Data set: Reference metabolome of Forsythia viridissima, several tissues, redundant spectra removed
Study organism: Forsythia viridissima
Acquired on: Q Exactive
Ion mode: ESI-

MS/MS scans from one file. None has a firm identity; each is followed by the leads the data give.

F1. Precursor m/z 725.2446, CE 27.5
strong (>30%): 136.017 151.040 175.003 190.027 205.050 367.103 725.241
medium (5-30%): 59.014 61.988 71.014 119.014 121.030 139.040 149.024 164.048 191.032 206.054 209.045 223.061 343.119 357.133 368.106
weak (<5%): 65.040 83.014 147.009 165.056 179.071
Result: Low-mass fragments fit 151.040 C8H7O3-, 149.024 C8H5O3-, 139.040 C7H7O3-, 71.014 C3H3O2-, 59.014 C2H3O2-. No formula scored well. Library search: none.

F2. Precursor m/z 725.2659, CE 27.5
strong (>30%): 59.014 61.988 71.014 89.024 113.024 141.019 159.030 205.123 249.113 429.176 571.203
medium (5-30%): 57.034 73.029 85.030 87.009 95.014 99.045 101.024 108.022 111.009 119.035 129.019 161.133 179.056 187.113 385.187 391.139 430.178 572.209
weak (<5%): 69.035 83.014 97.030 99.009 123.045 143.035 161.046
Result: Tentative composition C34H45O17-.
Peak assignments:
  57.034 C3H5O-
  59.014 C2H3O2-
  69.035 C4H5O-
  71.014 C3H3O2-
  73.029 C3H5O2-
  83.014 C4H3O2-
  85.030 C4H5O2-
  87.009 C3H3O3-
  89.024 C3H5O3-
  95.014 C5H3O2-
  97.030 C5H5O2-
  99.009 C4H3O3-
  99.045 C5H7O2-
  101.024 C4H5O3-
  108.022 C6H4O2-•
  111.009 C5H3O3-
  113.024 C5H5O3-
  119.035 C4H7O4-
  123.045 C7H7O2-
  129.019 C5H5O4-
  141.019 C6H5O4-
  143.035 C6H7O4-
  159.030 C6H7O5-
  161.046 C6H9O5-
  161.133 C12H17-
  179.056 C6H11O6-
  187.113 C13H15O-
  205.123 C13H17O2-
  249.113 C14H17O4-
  385.187 C19H29O8-
  391.139 C20H23O8-
  429.176 C20H29O10-
  571.203 C26H35O14-

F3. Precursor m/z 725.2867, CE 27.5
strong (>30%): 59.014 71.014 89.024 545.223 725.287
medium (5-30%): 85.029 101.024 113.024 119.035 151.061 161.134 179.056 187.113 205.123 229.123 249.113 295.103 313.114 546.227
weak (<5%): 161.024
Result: Ion C31H49O19-, likely [M-H]- of C31H50O19; structure open.
Peak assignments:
  59.014 C2H3O2-
  71.014 C3H3O2-
  85.029 C4H5O2-
  89.024 C3H5O3-
  101.024 C4H5O3-
  113.024 C5H5O3-
  119.035 C4H7O4-
  151.061 C5H11O5-
  161.024 C9H5O3-
  161.134 C12H17-
  179.056 C6H11O6-
  187.113 C13H15O-
  205.123 C13H17O2-
  229.123 C15H17O2-
  249.113 C14H17O4-
  295.103 C11H19O9-
  725.287 C31H49O19- precursor

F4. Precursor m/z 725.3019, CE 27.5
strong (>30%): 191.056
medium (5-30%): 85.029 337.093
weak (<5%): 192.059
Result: Low-mass fragments fit 85.029 C4H5O2-. Formula candidates: C29H50N4O15P-, score 0.19. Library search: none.

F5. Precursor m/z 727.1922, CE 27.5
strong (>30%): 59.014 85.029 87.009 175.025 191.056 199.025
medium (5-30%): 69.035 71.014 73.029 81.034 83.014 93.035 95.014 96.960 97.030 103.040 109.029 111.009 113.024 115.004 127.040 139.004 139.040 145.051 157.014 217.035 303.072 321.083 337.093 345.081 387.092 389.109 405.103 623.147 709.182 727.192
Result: Ion C28H39O22-, likely [M-H]- of C28H40O22; structure open.
Peak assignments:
  59.014 C2H3O2-
  69.035 C4H5O-
  71.014 C3H3O2-
  73.029 C3H5O2-
  81.034 C5H5O-
  83.014 C4H3O2-
  85.029 C4H5O2-
  87.009 C3H3O3-
  93.035 C6H5O-
  95.014 C5H3O2-
  97.030 C5H5O2-
  103.040 C4H7O3-
  109.029 C6H5O2-
  111.009 C5H3O3-
  113.024 C5H5O3-
  115.004 C4H3O4-
  127.040 C6H7O3-
  139.040 C7H7O3-
  145.051 C6H9O4-
  157.014 C6H5O5-
  175.025 C6H7O6-
  191.056 C7H11O6-
  199.025 C8H7O6-
  217.035 C8H9O7-
  303.072 C12H15O9-
  321.083 C12H17O10-
  337.093 C16H17O8-
  389.109 C16H21O11-
  623.147 C24H31O19-
  727.192 C28H39O22- precursor

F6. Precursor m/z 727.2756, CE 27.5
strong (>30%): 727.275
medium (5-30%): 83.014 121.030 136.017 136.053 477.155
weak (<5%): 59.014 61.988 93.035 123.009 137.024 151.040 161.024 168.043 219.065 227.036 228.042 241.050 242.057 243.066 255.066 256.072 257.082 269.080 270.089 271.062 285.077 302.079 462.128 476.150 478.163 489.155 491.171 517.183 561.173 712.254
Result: Low-mass fragments fit 137.024 C7H5O3-, 93.035 C6H5O-, 83.014 C4H3O2-, 59.014 C2H3O2-. No formula scored well. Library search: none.

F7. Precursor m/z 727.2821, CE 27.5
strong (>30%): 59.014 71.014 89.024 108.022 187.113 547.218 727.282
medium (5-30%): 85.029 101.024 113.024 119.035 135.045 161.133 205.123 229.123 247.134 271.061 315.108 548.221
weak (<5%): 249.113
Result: Ion C34H47O17-, likely [M-H]- of C34H48O17; structure open.
Peak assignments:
  59.014 C2H3O2-
  71.014 C3H3O2-
  85.029 C4H5O2-
  89.024 C3H5O3-
  101.024 C4H5O3-
  108.022 C6H4O2-•
  113.024 C5H5O3-
  119.035 C4H7O4-
  135.045 C8H7O2-
  161.133 C12H17-
  187.113 C13H15O-
  205.123 C13H17O2-
  229.123 C15H17O2-
  247.134 C15H19O3-
  271.061 C15H11O5-
  315.108 C14H19O8-
  547.218 C28H35O11-
  727.282 C34H47O17- precursor

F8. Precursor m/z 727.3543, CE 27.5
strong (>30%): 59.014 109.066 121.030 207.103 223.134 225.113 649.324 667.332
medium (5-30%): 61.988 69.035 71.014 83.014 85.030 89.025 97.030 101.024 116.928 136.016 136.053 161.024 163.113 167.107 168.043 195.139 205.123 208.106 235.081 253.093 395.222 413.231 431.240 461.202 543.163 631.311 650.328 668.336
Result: Low-mass fragments fit 163.113 C11H15O-, 109.066 C7H9O-, 101.024 C4H5O3-, 97.030 C5H5O2-, 89.025 C3H5O3-, 85.030 C4H5O2-, 83.014 C4H3O2-, 71.014 C3H3O2-, 69.035 C4H5O-, 59.014 C2H3O2-. No formula scored well. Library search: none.

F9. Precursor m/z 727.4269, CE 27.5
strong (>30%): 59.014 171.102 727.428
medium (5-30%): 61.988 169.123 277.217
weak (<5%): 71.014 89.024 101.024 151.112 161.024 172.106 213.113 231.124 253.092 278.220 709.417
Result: Ion C38H63O13-, likely [M-H]- of C38H64O13; structure open.
Peak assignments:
  59.014 C2H3O2-
  71.014 C3H3O2-
  89.024 C3H5O3-
  101.024 C4H5O3-
  151.112 C10H15O-
  161.024 C9H5O3-
  169.123 C10H17O2-
  171.102 C9H15O3-
  213.113 C11H17O4-
  231.124 C11H19O5-
  709.417 C38H61O12- (loss of H2O)
  727.428 C38H63O13- precursor

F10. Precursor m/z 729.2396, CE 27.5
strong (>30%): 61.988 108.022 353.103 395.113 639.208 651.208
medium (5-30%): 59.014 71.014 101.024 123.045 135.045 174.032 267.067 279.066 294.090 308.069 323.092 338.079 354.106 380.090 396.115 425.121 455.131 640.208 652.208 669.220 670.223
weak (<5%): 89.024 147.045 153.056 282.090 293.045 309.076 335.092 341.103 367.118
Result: Precursor loses C2H4O2 to 669.220. Low-mass fragments fit 123.045 C7H7O2-, 101.024 C4H5O3-, 71.014 C3H3O2-, 59.014 C2H3O2-. No formula scored well. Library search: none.

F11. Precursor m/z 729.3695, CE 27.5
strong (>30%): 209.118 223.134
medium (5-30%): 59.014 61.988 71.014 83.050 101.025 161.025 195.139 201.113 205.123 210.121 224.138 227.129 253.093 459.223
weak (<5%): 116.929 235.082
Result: Low-mass fragments fit 101.025 C4H5O3-, 83.050 C5H7O-, 71.014 C3H3O2-, 59.014 C2H3O2-. No formula scored well. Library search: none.

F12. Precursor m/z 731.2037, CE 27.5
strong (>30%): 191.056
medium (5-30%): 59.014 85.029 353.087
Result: Tentative composition C31H39O20-.
Peak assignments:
  59.014 C2H3O2-
  85.029 C4H5O2-
  191.056 C7H11O6-

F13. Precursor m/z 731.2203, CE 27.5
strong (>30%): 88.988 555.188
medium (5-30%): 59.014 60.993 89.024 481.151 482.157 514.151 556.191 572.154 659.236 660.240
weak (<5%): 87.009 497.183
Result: Precursor loses C6H8O6 to 555.188. Low-mass fragments fit 89.024 C3H5O3-, 59.014 C2H3O2-. No formula scored well. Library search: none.

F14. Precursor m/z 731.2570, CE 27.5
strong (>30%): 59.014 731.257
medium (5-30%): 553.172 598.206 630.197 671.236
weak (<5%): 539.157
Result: Precursor loses C2H4O2 to 671.236. Low-mass fragments fit 59.014 C2H3O2-. No formula scored well. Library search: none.

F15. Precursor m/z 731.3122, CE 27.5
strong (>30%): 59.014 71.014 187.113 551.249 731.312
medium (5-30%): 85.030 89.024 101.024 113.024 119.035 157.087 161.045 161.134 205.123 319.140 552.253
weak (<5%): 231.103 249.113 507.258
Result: Precursor loses C6H12O6 to 551.249. Low-mass fragments fit 161.134 C12H17-, 113.024 C5H5O3-, 101.024 C4H5O3-, 89.024 C3H5O3-, 85.030 C4H5O2-, 71.014 C3H3O2-, 59.014 C2H3O2-. No formula scored well. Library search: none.

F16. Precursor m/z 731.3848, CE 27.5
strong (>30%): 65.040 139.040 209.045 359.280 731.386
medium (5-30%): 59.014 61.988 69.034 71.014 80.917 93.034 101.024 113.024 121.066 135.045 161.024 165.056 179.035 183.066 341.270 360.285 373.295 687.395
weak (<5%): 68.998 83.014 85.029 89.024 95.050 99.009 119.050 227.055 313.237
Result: Precursor loses CO2 to 687.395. Low-mass fragments fit 139.040 C7H7O3-, 121.066 C8H9O-, 119.050 C8H7O-, 113.024 C5H5O3-, 101.024 C4H5O3-, 99.009 C4H3O3-, 93.034 C6H5O-, 89.024 C3H5O3-, 71.014 C3H3O2-, 69.034 C4H5O-, 65.040 C5H5-, 59.014 C2H3O2-. No formula scored well. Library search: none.
